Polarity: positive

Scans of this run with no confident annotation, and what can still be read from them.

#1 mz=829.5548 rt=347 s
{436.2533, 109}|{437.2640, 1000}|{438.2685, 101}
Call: Tentatively the lipid PC 38:6 (C46H80NO8P, [M+Na]+). The selected precursor is its M+1 isotope peak. (p = 0.58)

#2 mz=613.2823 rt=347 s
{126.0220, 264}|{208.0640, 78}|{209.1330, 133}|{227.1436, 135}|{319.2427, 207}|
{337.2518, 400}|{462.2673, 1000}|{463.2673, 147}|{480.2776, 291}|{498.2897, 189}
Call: [M+NH4]+ of C26H45NO10S2; a weak lead is 3-Sulfocholyltaurine, CC(CCC(=O)NCCS(=O)(=O)O)C1CCC2C3C(O)CC4CC(OS(=O)(=O)O)CCC4(C)C3CC(O)C12C or something close to it. Class: Steroids and steroid derivatives. (p = 0.52).
Peaks: 498.2897 C23H48NO6S2+ loss of C3HNO4; 227.1436 C16H19O+; 208.0640 C7H14NO4S+; 126.0220 C2H8NO3S+
Candidates for C26H45NO10S2 [M+NH4]+, with the chance of each: 3-Sulfocholyltaurine, CC(CCC(=O)NCCS(=O)(=O)O)C1CCC2C3C(O)CC4CC(OS(=O)(=O)O)CCC4(C)C3CC(O)C12C: 0.28; CC(CCC(=O)NCCS(=O)(=O)O)C1CCC2C3C(OS(=O)(=O)O)CC4CC(O)CCC4(C)C3CC(O)C12C: 0.14; CC(CCC(=O)NCCS(=O)(=O)O)C1CCC2C3C(O)CC4CC(O)CCC4(C)C3CC(OS(=O)(=O)O)C12C (in silico): 0.03; not listed: 0.55

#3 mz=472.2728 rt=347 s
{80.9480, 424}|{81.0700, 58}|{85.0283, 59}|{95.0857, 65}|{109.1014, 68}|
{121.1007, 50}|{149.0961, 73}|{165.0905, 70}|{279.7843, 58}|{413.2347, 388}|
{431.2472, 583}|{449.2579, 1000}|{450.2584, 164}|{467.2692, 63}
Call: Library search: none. No formula scored well. Small ions: 121.1007 C9H13+, 109.1014 C8H13+, 95.0857 C7H11+, 85.0283 C4H5O2+, 81.0700 C6H9+.

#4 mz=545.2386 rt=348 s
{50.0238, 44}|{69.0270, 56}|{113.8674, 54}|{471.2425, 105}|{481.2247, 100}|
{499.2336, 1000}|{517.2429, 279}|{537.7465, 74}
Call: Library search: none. Formula candidates: C30H33N4O6+ 0.25. Neutral losses: CO to 517.2429, CH2O2 to 499.2336.

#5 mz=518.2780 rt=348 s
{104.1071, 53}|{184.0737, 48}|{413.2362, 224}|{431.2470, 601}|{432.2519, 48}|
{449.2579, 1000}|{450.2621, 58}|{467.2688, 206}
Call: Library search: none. Formula candidates: C25H44NO8S+ 0.21. Small ions: 104.1071 C5H14NO+.

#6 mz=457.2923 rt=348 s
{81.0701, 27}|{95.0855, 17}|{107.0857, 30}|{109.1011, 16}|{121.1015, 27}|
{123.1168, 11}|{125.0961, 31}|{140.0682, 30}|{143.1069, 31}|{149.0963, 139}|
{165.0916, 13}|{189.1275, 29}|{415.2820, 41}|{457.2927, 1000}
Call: C26H42NaO5+; most likely C26H42O5 as [M+Na]+. No structure assigned. (p = 0.74).
Peaks: 457.2927 C26H42NaO5+ (precursor); 415.2820 C24H40NaO4+ loss of C2H2O; 189.1275 C13H17O+; 165.0916 C10H13O2+; 149.0963 C10H13O+; 143.1069 C8H15O2+; 125.0961 C8H13O+; 123.1168 C9H15+; 121.1015 C9H13+; 109.1011 C8H13+; 107.0857 C8H11+; 95.0855 C7H11+; 81.0701 C6H9+

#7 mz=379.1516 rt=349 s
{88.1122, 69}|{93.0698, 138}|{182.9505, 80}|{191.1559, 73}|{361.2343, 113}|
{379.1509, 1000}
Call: Best ion formula, uncertain: C21H24NaO5+. A better scan would help confirm this.

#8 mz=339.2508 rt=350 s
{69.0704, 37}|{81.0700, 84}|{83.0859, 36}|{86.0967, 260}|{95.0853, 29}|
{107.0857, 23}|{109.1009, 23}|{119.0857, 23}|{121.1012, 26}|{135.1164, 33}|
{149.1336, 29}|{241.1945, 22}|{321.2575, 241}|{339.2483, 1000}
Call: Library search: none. No formula scored well. Small ions: 135.1164 C10H15+, 121.1012 C9H13+, 119.0857 C9H11+, 109.1009 C8H13+, 107.0857 C8H11+, 95.0853 C7H11+, 86.0967 C5H12N+, 83.0859 C6H11+, 81.0700 C6H9+, 69.0704 C5H9+. Often a marker: 86.0967 (leucine or isoleucine immonium); isomers are possible.
